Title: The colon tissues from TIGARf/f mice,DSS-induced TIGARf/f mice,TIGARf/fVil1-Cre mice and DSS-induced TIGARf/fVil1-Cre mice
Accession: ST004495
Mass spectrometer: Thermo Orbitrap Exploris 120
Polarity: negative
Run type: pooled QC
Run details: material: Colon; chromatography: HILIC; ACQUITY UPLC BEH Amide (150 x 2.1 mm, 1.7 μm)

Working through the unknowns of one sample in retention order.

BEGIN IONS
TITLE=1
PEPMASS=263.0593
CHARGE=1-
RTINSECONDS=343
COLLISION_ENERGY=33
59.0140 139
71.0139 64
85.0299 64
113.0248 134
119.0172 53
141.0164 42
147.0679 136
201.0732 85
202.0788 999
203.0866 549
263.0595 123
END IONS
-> Fragments with one fitting formula: 147.0679 C7H7N4-, 113.0248 C5H5O3-, 85.0299 C4H5O2-, 71.0139 C3H3O2-, 59.0140 C2H3O2-.

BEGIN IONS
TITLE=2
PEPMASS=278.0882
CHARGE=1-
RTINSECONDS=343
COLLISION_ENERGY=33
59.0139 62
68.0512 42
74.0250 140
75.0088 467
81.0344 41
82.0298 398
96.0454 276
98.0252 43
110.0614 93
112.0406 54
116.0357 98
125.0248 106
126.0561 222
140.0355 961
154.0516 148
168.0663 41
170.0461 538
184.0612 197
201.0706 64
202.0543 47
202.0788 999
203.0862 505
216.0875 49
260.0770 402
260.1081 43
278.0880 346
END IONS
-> Likely formula C10H17NO8 ([M-H]-, ion C10H16NO8-). Class: Organooxygen compounds. (p = 0.95).
Fragment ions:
  278.0880: C10H16NO8- precursor
  260.0770: C10H14NO7- loss of H2O
  216.0875: C9H14NO5- loss of CH2O3
  184.0612: C8H10NO4- loss of C2H6O4
  170.0461: C7H8NO4-
  168.0663: C8H10NO3-
  154.0516: C7H8NO3-
  140.0355: C6H6NO3-
  126.0561: C6H8NO2-
  125.0248: C6H5O3-
  116.0357: C4H6NO3-
  112.0406: C5H6NO2-
  110.0614: C6H8NO-
  98.0252: C4H4NO2-
  96.0454: C5H6NO-
  82.0298: C4H4NO-
  81.0344: C5H5O-
  75.0088: C2H3O3-
  74.0250: C2H4NO2-
  68.0512: C4H6N-
  59.0139: C2H3O2-

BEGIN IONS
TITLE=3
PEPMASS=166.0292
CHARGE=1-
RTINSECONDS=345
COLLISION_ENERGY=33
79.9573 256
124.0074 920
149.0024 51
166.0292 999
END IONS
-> Tentatively 2-carbamimidamidoethanesulfonic acid, N=C(N)NCCS(=O)(=O)O (C3H9N3O3S, [M-H]-). Class: Organic sulfonic acids and derivatives. (p = 0.66).
Candidates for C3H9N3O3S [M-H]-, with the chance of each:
  2-carbamimidamidoethanesulfonic acid, N=C(N)NCCS(=O)(=O)O (66%)
  not listed (34%)
Fragment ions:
  166.0292: C3H8N3O3S- precursor
  149.0024: C3H5N2O3S- loss of NH3
  124.0074: C2H6NO3S- loss of CH2N2

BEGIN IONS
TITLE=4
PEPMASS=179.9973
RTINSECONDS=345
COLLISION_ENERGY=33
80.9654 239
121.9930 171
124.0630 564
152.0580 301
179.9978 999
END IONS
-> Ion formula probably C4H6NO5S-. Another ion of the same compound would help confirm this. The spectrum may be mixed.

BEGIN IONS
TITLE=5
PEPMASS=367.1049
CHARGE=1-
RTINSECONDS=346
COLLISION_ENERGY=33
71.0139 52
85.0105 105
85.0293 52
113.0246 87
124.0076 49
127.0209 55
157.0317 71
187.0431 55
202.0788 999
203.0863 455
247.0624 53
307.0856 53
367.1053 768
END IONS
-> Fragments with one fitting formula: 113.0246 C5H5O3-, 85.0293 C4H5O2-, 71.0139 C3H3O2-. Formula candidates: C18H15N4O5- (score 0.38, explains 67%).

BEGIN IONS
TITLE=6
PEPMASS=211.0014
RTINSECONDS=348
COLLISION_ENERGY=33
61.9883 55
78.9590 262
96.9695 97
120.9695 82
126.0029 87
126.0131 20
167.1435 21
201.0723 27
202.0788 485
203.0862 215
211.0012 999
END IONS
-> Ion formula probably C5H8O7P-.

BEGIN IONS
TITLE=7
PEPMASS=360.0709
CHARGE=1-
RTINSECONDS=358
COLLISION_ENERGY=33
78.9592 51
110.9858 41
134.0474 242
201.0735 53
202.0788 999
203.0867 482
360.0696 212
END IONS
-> Ion formula C11H15N5O7P-; adduct and structure open.

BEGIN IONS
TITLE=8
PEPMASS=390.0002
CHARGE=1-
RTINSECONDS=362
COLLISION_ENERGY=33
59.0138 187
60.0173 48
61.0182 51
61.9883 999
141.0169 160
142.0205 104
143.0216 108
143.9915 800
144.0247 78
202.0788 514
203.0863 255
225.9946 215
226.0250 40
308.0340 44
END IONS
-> Reads as salt cluster ion (C8H12NO11Na4-). (p = 0.96)

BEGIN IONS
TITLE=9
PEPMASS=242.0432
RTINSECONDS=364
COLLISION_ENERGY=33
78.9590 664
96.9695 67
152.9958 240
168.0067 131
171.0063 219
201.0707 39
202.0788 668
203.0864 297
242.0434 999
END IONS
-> Ion formula C6H13NO7P-; adduct and structure open. Class: Glycerophospholipids. (p = 0.98).
Fragment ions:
  242.0434: C6H13NO7P- precursor
  171.0063: C3H8O6P- loss of C3H5NO
  168.0067: C3H7NO5P- loss of C3H6O2
  152.9958: C3H6O5P- loss of C3H7NO2
  96.9695: H2O4P-
  78.9590: O3P-

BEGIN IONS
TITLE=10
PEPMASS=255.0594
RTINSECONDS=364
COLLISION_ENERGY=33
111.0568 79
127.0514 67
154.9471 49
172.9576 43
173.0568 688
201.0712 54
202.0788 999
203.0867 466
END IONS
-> Fragments with one fitting formula: 173.0568 C6H9N2O4-, 127.0514 C5H7N2O2-. The spectrum may be mixed.

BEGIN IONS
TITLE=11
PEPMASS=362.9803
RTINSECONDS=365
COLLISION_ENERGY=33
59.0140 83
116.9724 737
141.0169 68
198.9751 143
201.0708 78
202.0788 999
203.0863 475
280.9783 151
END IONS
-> Reads as salt cluster ion (C8H12O8ClNa4-). (p = 0.79)

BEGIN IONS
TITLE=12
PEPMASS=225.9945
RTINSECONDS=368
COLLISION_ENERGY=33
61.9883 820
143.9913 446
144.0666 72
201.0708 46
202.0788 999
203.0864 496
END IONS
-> Reads as salt cluster ion (C4H6NO7Na2-). (p = 0.94)

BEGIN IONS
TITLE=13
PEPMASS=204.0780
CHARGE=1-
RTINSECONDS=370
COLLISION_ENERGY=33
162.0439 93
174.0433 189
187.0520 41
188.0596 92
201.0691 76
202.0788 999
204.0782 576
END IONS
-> Ion formula probably C10H10N3O2-.

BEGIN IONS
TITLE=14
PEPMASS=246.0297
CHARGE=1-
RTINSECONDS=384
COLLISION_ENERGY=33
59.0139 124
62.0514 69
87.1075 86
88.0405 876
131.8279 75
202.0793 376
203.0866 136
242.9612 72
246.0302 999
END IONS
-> Fragments with one fitting formula: 88.0405 C3H6NO2-, 59.0139 C2H3O2-.

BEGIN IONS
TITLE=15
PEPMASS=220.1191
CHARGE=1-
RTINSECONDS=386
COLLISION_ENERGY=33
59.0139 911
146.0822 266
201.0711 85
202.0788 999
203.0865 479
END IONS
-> Ion formula probably C9H18NO5-. Some main peaks are unassigned, so the spectrum may be mixed.

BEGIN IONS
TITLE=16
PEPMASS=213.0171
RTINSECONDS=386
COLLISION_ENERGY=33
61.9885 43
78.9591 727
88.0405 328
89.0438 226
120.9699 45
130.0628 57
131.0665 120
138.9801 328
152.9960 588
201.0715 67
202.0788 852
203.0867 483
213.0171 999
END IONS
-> Ion formula C5H10O7P-; adduct and structure open.
